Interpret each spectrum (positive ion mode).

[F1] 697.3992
- w [up to 5%]: 95.049 [C6H7O+]; 107.085 [C8H11+]; 109.064 [C7H9O+]; 121.100 [C9H13+]; 151.074 [C9H11O2+]; 163.111 [C11H15O+]; 167.105 [C10H15O2+]; 178.083 [C8H13NNaO2+]; 246.109 [C12H17NNaO3+]; 266.135 [C12H21NNaO4+]; 346.231; 390.223 [C20H33NNaO5+]; 472.263 [C25H39NNaO6+]; 512.258 [C27H39NNaO7+]; 524.293 [C29H43NNaO6+]; 542.305 [C29H45NNaO7+]; 639.394 [C35H56N2NaO7+]; 679.391
- m [5 to 20%]: 330.165 [C17H25NNaO4+]; 454.254 [C25H37NNaO5+]; 653.409 [C36H58N2NaO7+]
- vs [over 50%]: 697.400 [C37H58N2NaO9+ (precursor)]
Interpretation: Likely formula C37H58N2O9 ([M+Na]+, ion C37H58N2NaO9+). Confidence 0.82. Eluted at 401 s.

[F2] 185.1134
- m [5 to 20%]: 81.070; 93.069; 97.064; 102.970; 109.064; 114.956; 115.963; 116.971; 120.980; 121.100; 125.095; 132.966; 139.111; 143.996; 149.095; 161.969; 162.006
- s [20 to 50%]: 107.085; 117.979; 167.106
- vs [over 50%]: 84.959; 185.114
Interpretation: Likely inorganic or metal-containing ion. A better scan would help confirm this. Confidence 0.78. Eluted at 278 s.

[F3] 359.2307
- m [5 to 20%]: 85.039 [C3H5N2O+]; 93.069 [C7H9+]; 105.069 [C8H9+]; 107.085 [C8H11+]; 121.100 [C9H13+]; 122.096 [C8H12N+]; 133.100 [C10H13+]; 135.079 [C9H11O+]; 146.095 [C10H12N+]; 160.111 [C11H14N+]; 161.095 [C11H13O+]; 164.106 [C10H14NO+]; 176.106 [C11H14NO+]; 177.111; 178.122 [C11H16NO+]; 188.104; 196.132 [C11H18NO2+]
- s [20 to 50%]: 89.059; 133.085; 149.095 [C10H13O+]
- vs [over 50%]: 205.132 [C12H17N2O+]; 359.230 [C21H31N2O3+ (precursor)]
Interpretation: Ion formula probably C21H31N2O3+. Confidence 0.68. Eluted at 279 s.

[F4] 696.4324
- w [up to 5%]: 131.069 [C6H11O3+]; 175.095; 679.407
- m [5 to 20%]: 87.044 [C4H7O2+]; 177.111 [C8H17O4+ (piece *CCOCCOCCOCCO)]
- vs [over 50%]: 89.059 [C4H9O2+ (piece *CCOCCO)]; 133.085 [C6H13O3+ (piece *CCOCCOCCO)]
Interpretation: Likely HO-PEG15-OH, OCCOCCOCCOCCOCCOCCOCCOCCOCCOCCOCCOCCOCCOCCOCCO (C30H62O16, [M+NH4]+). Class: Organooxygen compounds. Confidence 0.89. Eluted at 282 s.
Ranked candidates for C30H62O16 [M+NH4]+: HO-PEG15-OH, OCCOCCOCCOCCOCCOCCOCCOCCOCCOCCOCCOCCOCCOCCOCCO (0.89); something else (0.11)

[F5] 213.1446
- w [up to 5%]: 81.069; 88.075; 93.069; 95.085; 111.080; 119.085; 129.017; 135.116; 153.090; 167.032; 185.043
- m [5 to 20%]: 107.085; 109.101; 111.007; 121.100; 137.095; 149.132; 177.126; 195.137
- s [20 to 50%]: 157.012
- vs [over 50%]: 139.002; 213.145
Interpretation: Small ions: 153.090 C9H13O2+, 137.095 C9H13O+. Eluted at 393 s.

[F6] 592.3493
- w [up to 5%]: 91.866; 99.043; 107.070; 117.090; 131.070 [C6H11O3+]; 166.121; 547.327; 575.322
- m [5 to 20%]: 87.044 [C4H7O2+]; 117.054 [C5H9O3+]; 177.111 [C8H17O4+]; 205.105 [C9H17O5+]
- vs [over 50%]: 89.059 [C4H9O2+]; 133.085 [C6H13O3+]
Interpretation: Likely formula C25H50O14 ([M+NH4]+, ion C25H54NO14+). Class: Carboxylic acids and derivatives. Confidence 0.84. Eluted at 292 s.
Ranked candidates for C25H50O14 [M+NH4]+: O=C(O)CCOCCOCCOCCOCCOCCOCCOCCOCCOCCOCCOCCO (0.13); O=COCCOCCOCCOCCOCCOCCOCCOCCOCCOCCOCCOCCO (in silico) (0.12); COC(=O)COCCOCCOCCOCCOCCOCCOCCOCCOCCOCCOCCO (0.09); something else (0.66)

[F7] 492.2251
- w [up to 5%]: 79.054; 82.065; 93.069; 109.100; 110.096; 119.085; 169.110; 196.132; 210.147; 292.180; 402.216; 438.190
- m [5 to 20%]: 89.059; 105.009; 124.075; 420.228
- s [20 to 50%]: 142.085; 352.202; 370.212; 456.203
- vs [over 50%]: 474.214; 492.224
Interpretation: Neutral losses: H2O to 474.214, 2 H2O to 456.203. Small ions: 142.085 C7H12NO2+, 124.075 C7H10NO+, 89.059 C4H9O2+. Eluted at 343 s.

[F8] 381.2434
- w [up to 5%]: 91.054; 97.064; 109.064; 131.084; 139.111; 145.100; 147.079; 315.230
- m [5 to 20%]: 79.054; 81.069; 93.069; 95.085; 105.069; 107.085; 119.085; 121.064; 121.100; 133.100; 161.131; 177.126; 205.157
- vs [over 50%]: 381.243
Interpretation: Candidate ion formulas, none certain: C22H37O3S+ 0.52. Assuming C22H37O3S+: peaks explained: 315.230 C21H31O2+, 205.157 C14H21O+, 177.126 C12H17O+, 161.131 C12H17+, 147.079 C10H11O+, 145.100 C11H13+, 139.111 C9H15O+, 133.100 C10H13+, 131.084 C10H11+, 121.100 C9H13+, 121.064 C8H9O+, 119.085 C9H11+, 109.064 C7H9O+, 107.085 C8H11+, 105.069 C8H9+, 97.064 C6H9O+, 95.085 C7H11+, 93.069 C7H9+, 91.054 C7H7+, 81.069 C6H9+, 79.054 C6H7+. Eluted at 409 s.

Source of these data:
Source given for the study: environmental samples
MS platform: Q Exactive
Study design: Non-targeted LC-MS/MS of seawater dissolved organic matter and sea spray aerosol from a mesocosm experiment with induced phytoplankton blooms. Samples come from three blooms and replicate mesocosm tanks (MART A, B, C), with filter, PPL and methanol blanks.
Setting: BEAST 2018 mesocosm experiment
Bloom: 2
Material: sea spray aerosol
Time: time point B
Dataset: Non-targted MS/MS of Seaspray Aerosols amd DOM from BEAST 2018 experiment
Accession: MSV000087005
